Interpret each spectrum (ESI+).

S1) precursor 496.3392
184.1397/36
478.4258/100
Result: Best ion formula, uncertain: C24H51NO7P+. Some main peaks are unassigned, so the spectrum may be mixed. Retention time: 91.4 min. Energy setting: 35.

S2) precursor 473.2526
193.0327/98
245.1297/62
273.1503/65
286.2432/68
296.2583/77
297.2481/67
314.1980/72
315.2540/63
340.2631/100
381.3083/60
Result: Candidate ion formulas, none certain: C21H38N4O6P+ (77% of fragment height). Retention time: 91.7 min. Energy setting: 35.

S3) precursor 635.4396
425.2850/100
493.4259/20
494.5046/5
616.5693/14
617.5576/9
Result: Candidate ion formulas, none certain: C32H64N2O8P+ (59% of fragment height). Retention time: 91.7 min. Energy setting: 35.

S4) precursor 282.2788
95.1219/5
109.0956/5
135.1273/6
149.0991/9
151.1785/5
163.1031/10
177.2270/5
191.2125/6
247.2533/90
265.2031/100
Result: Best ion formula, uncertain: C18H36NO+. Some main peaks are unassigned, so the spectrum may be mixed. Retention time: 91.8 min. Energy setting: 35.

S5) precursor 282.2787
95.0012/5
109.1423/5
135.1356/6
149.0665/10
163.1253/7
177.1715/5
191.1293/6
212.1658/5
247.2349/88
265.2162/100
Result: Best ion formula, uncertain: C18H36NO+. Some main peaks are unassigned, so the spectrum may be mixed. Retention time: 91.8 min. Energy setting: 35.

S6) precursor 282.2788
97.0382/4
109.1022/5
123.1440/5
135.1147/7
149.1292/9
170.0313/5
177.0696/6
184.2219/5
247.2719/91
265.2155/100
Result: Best ion formula, uncertain: C18H36NO+. This scan alone may not settle the call. Some main peaks are unassigned, so the spectrum may be mixed. Retention time: 91.8 min. Energy setting: 35.

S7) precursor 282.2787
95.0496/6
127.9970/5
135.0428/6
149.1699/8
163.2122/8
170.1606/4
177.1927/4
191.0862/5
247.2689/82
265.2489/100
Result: Best ion formula, uncertain: C18H36NO+. Retention time: 91.9 min. Energy setting: 35.

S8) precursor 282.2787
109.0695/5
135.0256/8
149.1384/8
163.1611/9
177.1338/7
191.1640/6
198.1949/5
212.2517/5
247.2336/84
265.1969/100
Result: Best ion formula, uncertain: C18H36NO+. This scan alone may not settle the call. Some main peaks are unassigned, so the spectrum may be mixed. Retention time: 91.9 min. Energy setting: 35.

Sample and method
Listed for the study as a whole: Petroselinum crispum, blank sample
Mass spectrometer: LTQ-FT (Thermo Fisher Scientific)
Sample metadata: cultivar: Paramount; tissue: root; treatment: cultivation shelf grown, 34S labeled
Project: LC-MS analysis of parsley
